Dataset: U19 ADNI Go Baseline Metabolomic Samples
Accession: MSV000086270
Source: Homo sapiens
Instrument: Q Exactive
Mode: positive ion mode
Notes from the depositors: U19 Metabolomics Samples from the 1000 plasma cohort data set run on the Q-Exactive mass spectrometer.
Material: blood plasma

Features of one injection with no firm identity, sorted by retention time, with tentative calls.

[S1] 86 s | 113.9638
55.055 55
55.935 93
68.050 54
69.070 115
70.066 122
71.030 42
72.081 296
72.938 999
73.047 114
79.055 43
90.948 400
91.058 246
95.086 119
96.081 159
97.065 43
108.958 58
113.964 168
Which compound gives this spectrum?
Reads as iron adduct ion (FeC2H4NO+). (p = 0.97)

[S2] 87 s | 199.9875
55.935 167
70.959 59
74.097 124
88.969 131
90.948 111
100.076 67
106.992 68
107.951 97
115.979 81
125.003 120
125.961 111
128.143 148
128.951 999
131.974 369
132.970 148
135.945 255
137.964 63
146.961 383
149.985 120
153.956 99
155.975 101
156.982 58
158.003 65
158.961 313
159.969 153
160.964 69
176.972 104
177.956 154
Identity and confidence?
Likely inorganic or metal-containing ion. (p = 0.80)

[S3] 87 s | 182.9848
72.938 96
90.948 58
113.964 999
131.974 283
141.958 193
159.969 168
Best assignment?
Likely inorganic or metal-containing ion. (p = 0.80)

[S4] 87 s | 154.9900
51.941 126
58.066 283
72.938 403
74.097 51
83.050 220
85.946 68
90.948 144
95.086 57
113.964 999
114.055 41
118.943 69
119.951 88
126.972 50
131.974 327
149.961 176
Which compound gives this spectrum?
Likely inorganic or metal-containing ion. (p = 0.80)

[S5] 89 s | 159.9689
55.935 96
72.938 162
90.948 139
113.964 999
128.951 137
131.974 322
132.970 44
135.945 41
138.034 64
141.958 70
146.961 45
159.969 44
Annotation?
Likely inorganic or metal-containing ion. (p = 0.80)

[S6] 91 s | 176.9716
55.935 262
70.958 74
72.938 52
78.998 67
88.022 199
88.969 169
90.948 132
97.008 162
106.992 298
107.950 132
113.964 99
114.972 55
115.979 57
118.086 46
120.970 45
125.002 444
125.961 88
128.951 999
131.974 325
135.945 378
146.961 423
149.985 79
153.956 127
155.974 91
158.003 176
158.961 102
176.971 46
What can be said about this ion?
Likely inorganic or metal-containing ion. (p = 0.80)

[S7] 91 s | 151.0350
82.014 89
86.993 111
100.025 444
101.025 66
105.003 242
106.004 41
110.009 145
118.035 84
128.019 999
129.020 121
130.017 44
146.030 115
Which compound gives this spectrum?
Reads as magnesium adduct ion (MgC5H7N2O2+). (p = 0.79)

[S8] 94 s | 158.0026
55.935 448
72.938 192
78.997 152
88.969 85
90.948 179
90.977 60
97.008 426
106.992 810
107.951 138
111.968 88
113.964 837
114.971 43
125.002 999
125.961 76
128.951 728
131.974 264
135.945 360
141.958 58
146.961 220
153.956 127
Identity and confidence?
Reads as iron adduct ion (FeC5H10O2+). A better scan would help confirm this. (p = 0.95)

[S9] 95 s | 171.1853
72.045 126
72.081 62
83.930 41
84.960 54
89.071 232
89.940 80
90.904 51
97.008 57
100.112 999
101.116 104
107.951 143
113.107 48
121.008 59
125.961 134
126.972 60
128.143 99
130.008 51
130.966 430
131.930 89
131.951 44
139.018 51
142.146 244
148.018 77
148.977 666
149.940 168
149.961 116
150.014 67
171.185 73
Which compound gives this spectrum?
Likely formula C10H22N2 ([M+H]+, ion C10H23N2+). Some main peaks are unassigned, so the spectrum may be mixed.

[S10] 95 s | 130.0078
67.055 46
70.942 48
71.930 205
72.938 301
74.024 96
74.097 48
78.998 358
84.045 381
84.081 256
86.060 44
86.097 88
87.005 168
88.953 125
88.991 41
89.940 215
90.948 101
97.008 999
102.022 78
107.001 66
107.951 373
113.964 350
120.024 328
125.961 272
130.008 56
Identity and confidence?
Unassigned.

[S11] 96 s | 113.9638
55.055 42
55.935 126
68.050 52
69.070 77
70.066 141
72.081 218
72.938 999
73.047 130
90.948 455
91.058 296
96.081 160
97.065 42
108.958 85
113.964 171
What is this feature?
Reads as iron adduct ion (FeC2H4NO+). (p = 0.97)

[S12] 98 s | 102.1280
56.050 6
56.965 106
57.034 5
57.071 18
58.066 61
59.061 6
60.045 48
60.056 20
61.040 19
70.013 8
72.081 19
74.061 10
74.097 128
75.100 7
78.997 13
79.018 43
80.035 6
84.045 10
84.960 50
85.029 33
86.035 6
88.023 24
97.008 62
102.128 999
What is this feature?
Losses from the precursor: C2H4 to 74.097, C2H7N to 57.071.

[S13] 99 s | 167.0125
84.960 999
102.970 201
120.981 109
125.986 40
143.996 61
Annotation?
Likely inorganic or metal-containing ion. (p = 0.80)

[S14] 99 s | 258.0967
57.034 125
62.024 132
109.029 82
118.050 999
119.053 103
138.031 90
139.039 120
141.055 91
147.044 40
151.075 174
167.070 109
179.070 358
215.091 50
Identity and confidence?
[M+H]+ of C11H15NO6; best candidate, uncertain: [2-hydroxy-3-(4-hydroxy-2-methoxyphenoxy)propyl] carbamate, COc1cc(O)ccc1OCC(O)COC(N)=O. (p = 0.54).
Candidates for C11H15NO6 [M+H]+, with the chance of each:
- [2-hydroxy-3-(4-hydroxy-2-methoxyphenoxy)propyl] carbamate, COc1cc(O)ccc1OCC(O)COC(N)=O 0.54
- other 0.46

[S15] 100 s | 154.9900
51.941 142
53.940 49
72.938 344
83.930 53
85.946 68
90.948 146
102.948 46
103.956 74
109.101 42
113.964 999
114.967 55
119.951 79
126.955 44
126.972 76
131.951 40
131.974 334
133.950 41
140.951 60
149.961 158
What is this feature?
Likely inorganic or metal-containing ion. (p = 0.80)

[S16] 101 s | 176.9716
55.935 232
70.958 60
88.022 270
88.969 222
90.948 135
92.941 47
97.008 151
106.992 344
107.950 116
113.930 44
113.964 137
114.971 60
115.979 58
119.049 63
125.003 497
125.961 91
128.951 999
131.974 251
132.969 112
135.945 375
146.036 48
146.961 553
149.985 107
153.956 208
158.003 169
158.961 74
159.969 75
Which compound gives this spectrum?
Likely inorganic or metal-containing ion. (p = 0.80)

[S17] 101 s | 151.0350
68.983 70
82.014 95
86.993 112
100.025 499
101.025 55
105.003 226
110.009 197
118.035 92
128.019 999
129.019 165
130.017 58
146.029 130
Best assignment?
Reads as magnesium adduct ion (MgC5H7N2O2+). (p = 0.79)

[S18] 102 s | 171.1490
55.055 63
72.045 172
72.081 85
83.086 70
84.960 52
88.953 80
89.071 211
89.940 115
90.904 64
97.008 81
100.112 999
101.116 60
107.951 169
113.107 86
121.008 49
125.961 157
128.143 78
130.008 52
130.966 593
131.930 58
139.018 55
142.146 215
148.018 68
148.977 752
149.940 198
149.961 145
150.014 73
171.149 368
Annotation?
Likely formula C9H18N2O ([M+H]+, ion C9H19N2O+). Some main peaks are unassigned, so the spectrum may be mixed.

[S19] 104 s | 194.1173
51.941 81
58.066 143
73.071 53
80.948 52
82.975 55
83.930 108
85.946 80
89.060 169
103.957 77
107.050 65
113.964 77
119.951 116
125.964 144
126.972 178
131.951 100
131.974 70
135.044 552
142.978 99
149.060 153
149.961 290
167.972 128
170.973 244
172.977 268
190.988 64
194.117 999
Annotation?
Losses from the precursor: C2H7N to 149.060, C3H9N to 135.044. Composition C11H16NO2+; not identified further. A better scan would help confirm this.
